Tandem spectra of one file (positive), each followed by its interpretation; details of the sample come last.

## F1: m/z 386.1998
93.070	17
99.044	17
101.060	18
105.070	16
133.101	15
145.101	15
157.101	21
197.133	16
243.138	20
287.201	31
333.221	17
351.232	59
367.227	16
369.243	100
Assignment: Low-mass fragments fit 157.101 C12H13+, 145.101 C11H13+, 133.101 C10H13+, 105.070 C8H9+, 101.060 C5H9O2+, 99.044 C5H7O2+, 93.070 C7H9+. No confident formula. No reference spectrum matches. tR 4.4 min.

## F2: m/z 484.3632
95.086	5	C7H11+
101.060	6	C5H9O2+
109.101	5	C8H13+
113.096	6	C7H13O+
133.102	6	C10H13+
145.102	7	C11H13+
159.118	6	C12H15+
173.133	5	C13H17+
227.181	5
367.303	6
413.306	100	C27H41O3+ (loss of H9NO3)
414.305	5
431.316	29	C27H43O4+ (loss of 2 H2O + NH3)
461.222	5
Assignment: C27H50NO6+; most likely C27H46O6 as [M+NH4]+. No structure assigned. tR 4.5 min.
Possible structures for C27H46O6 [M+NH4]+ (probability): CC(CCC(O)C(C)C(=O)O)C1CCC2C3C(O)CC4CC(O)CCC4(C)C3CC(O)C12C, p=17% | CC(CCCC(C)(O)C(=O)O)C1CCC2C3C(O)CC4CC(O)CCC4(C)C3CC(O)C12C, p=9% | CC(CCCC(C)C1CCC2C3C(O)CC4CC(O)C(O)CC4(C)C3CC(O)C12C)C(=O)O, p=5% | CC(CC(O)CC(C)C1CCC2C3C(O)CC4CC(O)CCC4(C)C3CC(O)C12C)C(=O)O, p=4% | CC(CCC(O)C(C)C(=O)O)C1C(O)CC2C3C(O)CC4CC(O)CCC4(C)C3CCC21C, p=3% | not listed, p=62%

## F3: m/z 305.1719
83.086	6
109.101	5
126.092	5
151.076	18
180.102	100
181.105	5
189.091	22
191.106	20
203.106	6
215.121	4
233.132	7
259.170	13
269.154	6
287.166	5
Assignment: Best ion formula, uncertain: C18H25O4+. Some main peaks are unassigned, so the spectrum may be mixed. tR 4.5 min.

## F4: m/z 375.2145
81.070	3	C6H9+
95.085	5	C7H11+
105.070	4	C8H9+
121.101	4	C9H13+
135.117	4	C10H15+
147.116	8	C11H15+
159.118	5	C12H15+
160.120	10
161.133	3	C12H17+
333.244	9
338.257	4
356.267	18
357.205	26	C20H30NaO4+ (loss of H2O)
375.214	100	C20H32NaO5+ (precursor)
Assignment: C20H32NaO5+; most likely C20H32O5 as [M+Na]+. No structure assigned. Likely class: Prenol lipids. tR 4.5 min.
Possible structures for C20H32O5 [M+Na]+ (probability): Thromboxane A2, CCCCCC(O)C=CC1OC2CC(O2)C1CC=CCCCC(=O)O, p=24% | not listed, p=76%

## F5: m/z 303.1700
124.076	5	C7H10NO+
148.076	7	C9H10NO+
166.086	14	C9H12NO2+
180.102	6	C10H14NO2+
215.118	4	C13H15N2O+ (loss of C4H8O2)
230.142	5
243.149	98	C15H19N2O+ (loss of C2H4O2)
244.152	7
257.190	4
267.147	2
285.161	3
303.169	100	C17H23N2O3+ (precursor)
Assignment: [M+H]+ of C17H22N2O3; a weak lead is CCC1=C(C)C(=O)NC1=Cc1[nH]c(C)c(CCC(=O)O)c1C or something close to it. Likely class: Tetrapyrroles and derivatives. tR 4.6 min.
Possible structures for C17H22N2O3 [M+H]+ (probability): CCC1=C(C)C(=O)NC1=Cc1[nH]c(C)c(CCC(=O)O)c1C, p=29% | CCC1=C(CC)C(=Cc2[nH]cc(CCC(=O)O)c2C)NC1=O, p=5% | CCC1=C(C)C(=O)NC1=Cc1cc(C)c(CCCC(=O)O)[nH]1, p=4% | not listed, p=62%

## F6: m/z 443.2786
69.070	27	C5H9+
81.070	28	C6H9+
93.070	22	C7H9+
95.085	43	C7H11+
109.101	31	C8H13+
133.101	25	C10H13+
135.081	26	C9H11O+
147.117	24	C11H15+
173.097	28	C12H13O+
247.168	41
315.196	22	C20H27O3+
397.273	30	C26H37O3+ (loss of CH2O2)
407.257	35	C27H35O3+ (loss of 2 H2O)
425.262	100
Assignment: Best ion formula, uncertain: C27H39O5+. Another ion of the same compound would help confirm this. tR 4.6 min.

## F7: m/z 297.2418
67.055	29	C5H7+
81.070	57	C6H9+
85.101	30	C6H13+
93.070	33	C7H9+
95.086	49	C7H11+
107.085	30	C8H11+
113.096	46	C7H13O+
121.101	27	C9H13+
145.101	74	C11H13+
195.117	64
209.133	29
232.928	37
251.180	100
279.232	48	C18H31O2+ (loss of H2O)
Assignment: The ion is C18H33O3+. tR 4.6 min.

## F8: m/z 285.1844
95.086	8	C7H11+
105.070	6	C8H9+
107.086	7	C8H11+
133.101	10	C10H13+
143.086	7	C11H11+
145.101	6	C11H13+
157.102	7	C12H13+
160.173	5
171.117	10	C13H15+
173.097	5	C12H13O+
225.165	6	C17H21+ (loss of C2H4O2)
238.167	11
267.175	8	C19H23O+ (loss of H2O)
285.185	100	C19H25O2+ (precursor)
Assignment: The ion is C19H25O2+. tR 4.6 min.
Possible structures (probability): CC1=CC2=CC(=O)CCC2C2CCC3(C)C(=O)CCC3C12 as [M+H]+, p=5% | CC12CCC(O)CC1=CC(O)C1C2CCC2(C)C(O)C(=O)CC12 as [M+H-2H2O]+, p=4% | CC1CC2=C3CCC4(C)C(=O)CCC4C3CCC2=CC1=O as [M+H]+, p=3% | not listed, p=88%

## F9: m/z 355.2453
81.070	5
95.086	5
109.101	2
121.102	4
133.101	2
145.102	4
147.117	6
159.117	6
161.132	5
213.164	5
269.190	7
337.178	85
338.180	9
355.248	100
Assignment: Low-mass fragments fit 161.132 C12H17+, 159.117 C12H15+, 147.117 C11H15+, 95.086 C7H11+, 81.070 C6H9+. No confident formula. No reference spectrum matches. tR 4.6 min.

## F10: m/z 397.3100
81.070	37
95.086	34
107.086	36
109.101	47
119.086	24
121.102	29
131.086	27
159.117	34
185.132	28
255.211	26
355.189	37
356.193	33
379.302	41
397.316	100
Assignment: Low-mass fragments fit 159.117 C12H15+, 131.086 C10H11+, 121.102 C9H13+, 119.086 C9H11+, 109.101 C8H13+, 107.086 C8H11+, 95.086 C7H11+, 81.070 C6H9+. No confident formula. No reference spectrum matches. tR 4.6 min.

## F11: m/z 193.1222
58.066	14
91.054	7	C7H7+
105.070	16	C8H9+ (loss of C4H8O2)
111.968	11
119.086	100	C9H11+ (loss of C3H6O2)
129.979	3
133.065	5	C9H9O+ (loss of C3H8O)
133.101	3
135.044	52	C8H7O2+ (loss of C4H10)
137.096	2
147.117	83	C11H15+ (loss of CH2O2)
148.120	3
175.112	3
193.122	29	C12H17O2+ (precursor)
Assignment: C12H17O2+; most likely C12H16O2 as [M+H]+. No structure assigned. tR 4.6 min.

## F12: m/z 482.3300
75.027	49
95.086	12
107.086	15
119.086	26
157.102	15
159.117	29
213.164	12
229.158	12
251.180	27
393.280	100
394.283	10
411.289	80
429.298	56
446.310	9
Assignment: Best ion formula, uncertain: C27H48NO4S+. tR 4.6 min.

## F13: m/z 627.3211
83.086	4	C6H11+
91.913	4
108.081	10	C7H10N+
126.091	24	C7H12NO+
150.091	100	C9H12NO+
166.069	27	C9H12NS+
168.048	19	C8H10NOS+
168.102	20	C9H14NO2+
210.059	24	C10H12NO2S+
233.165	15	C14H21N2O+
275.175	75	C16H23N2O2+
291.152	6	C16H23N2OS+
293.186	29	C16H25N2O3+
335.143	16
Assignment: Best ion formula, uncertain: C33H47N4O6S+. tR 4.6 min.

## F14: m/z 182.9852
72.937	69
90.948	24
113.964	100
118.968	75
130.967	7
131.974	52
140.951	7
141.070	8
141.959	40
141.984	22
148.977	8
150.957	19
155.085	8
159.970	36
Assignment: Reads as inorganic or metal-containing ion. tR 4.7 min.

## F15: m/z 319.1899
55.055	8	C4H7+
69.070	8	C5H9+
97.101	40	C7H13+
121.101	8	C9H13+
149.096	21	C10H13O+
151.075	7	C9H11O2+
165.091	94	C10H13O2+
177.092	42
189.091	9	C12H13O2+
191.106	10	C12H15O2+
203.107	100	C13H15O2+
219.102	9	C13H15O3+
301.181	37	C19H25O3+ (loss of H2O)
319.190	29	C19H27O4+ (precursor)
Assignment: C19H27O4+; most likely C19H26O4 as [M+H]+. No structure assigned. tR 4.7 min.
Possible structures for C19H26O4 [M+H]+ (probability): Cc1c(C)c2c(c(C)c1O)C=CC(C)(CCCC(C)C(=O)O)O2 (in silico), p=12% | not listed, p=88%

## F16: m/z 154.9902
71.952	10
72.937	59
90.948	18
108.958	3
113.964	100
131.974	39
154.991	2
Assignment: Reads as inorganic or metal-containing ion. tR 4.7 min.

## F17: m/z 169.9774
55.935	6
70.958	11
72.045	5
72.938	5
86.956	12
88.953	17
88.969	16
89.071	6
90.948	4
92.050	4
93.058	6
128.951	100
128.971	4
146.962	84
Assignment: Reads as inorganic or metal-containing ion. tR 4.7 min.

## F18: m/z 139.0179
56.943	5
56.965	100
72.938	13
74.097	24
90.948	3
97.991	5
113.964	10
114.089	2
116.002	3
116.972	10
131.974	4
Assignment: Reads as inorganic or metal-containing ion. tR 4.7 min.

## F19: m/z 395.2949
81.070	11	C6H9+
83.893	5
93.070	6	C7H9+
95.086	6	C7H11+
107.085	11	C8H11+
109.101	10	C8H13+
121.101	7	C9H13+
139.965	6
149.133	9	C11H17+
217.880	5
276.180	5
283.204	6
378.292	6	C27H38O+•
395.294	100	C27H39O2+ (precursor)
Assignment: Best ion formula, uncertain: C27H39O2+. tR 4.7 min.
Possible structures (probability): CC(C)=CCCC(C)=CCC(C=C(C)CCC=C(C)C)C1=CC(=O)C=C(C)C1=O as [M+H]+, p=5% | Calcipotriol, C=C1C(=CC=C2CCCC3(C)C2CCC3C(C)C=CC(O)C2CC2)CC(O)CC1O as [M+H-H2O]+, p=5% | CC(C)=CCCC(C=O)=CCCC(C)=CCCC(C)=CCC1=CC(=O)C=C(C)C1 as [M+H]+, p=5% | not listed, p=85%

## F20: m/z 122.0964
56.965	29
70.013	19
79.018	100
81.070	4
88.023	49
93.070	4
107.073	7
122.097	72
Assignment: Best ion formula, uncertain: C8H12N+. Another ion of the same compound would help confirm this. Some main peaks are unassigned, so the spectrum may be mixed. tR 4.7 min.

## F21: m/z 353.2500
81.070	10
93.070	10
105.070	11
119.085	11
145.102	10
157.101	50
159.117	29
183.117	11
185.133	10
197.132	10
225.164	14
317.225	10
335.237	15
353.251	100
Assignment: Low-mass fragments fit 145.102 C11H13+, 119.085 C9H11+, 105.070 C8H9+, 93.070 C7H9+, 81.070 C6H9+. No confident formula. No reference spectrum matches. tR 4.7 min.

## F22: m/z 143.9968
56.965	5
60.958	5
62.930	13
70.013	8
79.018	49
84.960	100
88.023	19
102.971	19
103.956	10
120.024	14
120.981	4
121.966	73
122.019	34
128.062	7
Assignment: Reads as inorganic or metal-containing ion. A better scan would help confirm this. tR 4.7 min.

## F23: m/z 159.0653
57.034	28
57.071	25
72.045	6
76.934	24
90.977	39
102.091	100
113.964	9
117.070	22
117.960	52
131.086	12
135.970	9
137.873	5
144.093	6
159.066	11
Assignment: Best ion formula, uncertain: C7H11O4+. A better scan would help confirm this. tR 4.7 min.

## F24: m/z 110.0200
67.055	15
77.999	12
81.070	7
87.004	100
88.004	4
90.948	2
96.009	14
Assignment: No confident formula. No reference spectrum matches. tR 4.8 min.

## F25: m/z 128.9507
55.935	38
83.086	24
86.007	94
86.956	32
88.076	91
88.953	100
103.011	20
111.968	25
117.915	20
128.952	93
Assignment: Probably not a sample metabolite as such: iron adduct ion, FeC2H3NO2+. A better scan would help confirm this. tR 4.8 min.

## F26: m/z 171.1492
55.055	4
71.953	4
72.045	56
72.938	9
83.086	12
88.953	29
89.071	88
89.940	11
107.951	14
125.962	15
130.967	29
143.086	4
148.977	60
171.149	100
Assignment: The ion is C9H19N2O+. tR 4.8 min.

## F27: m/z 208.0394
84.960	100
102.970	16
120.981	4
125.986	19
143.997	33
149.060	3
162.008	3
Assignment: Probably not a sample metabolite as such: calcium adduct ion, CaC7H10N3O2+. tR 4.8 min.

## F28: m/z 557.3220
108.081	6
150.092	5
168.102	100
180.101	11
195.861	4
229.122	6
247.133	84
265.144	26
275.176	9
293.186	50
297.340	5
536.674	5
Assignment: Low-mass fragments fit 108.081 C7H10N+. Ranked ion formulas (unconfirmed): C31H45N2O7+ (92% of fragment height). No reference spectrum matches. tR 4.8 min.

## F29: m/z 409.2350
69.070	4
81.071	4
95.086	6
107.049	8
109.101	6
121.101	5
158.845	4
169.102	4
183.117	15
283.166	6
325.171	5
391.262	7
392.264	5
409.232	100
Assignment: Low-mass fragments fit 169.102 C13H13+, 121.101 C9H13+, 109.101 C8H13+, 107.049 C7H7O+, 95.086 C7H11+, 81.071 C6H9+, 69.070 C5H9+. No confident formula. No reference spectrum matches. tR 4.8 min.

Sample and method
Organism or sample type: Rattus norvegicus
Acquired on: Q Exactive
Preparation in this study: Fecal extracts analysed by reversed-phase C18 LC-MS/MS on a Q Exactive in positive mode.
Sample metadata: material: feces; setting: chronic disruption of rhythms; treatment: prebiotic diet
Study: ONR Primary - Rat - fecal
MassIVE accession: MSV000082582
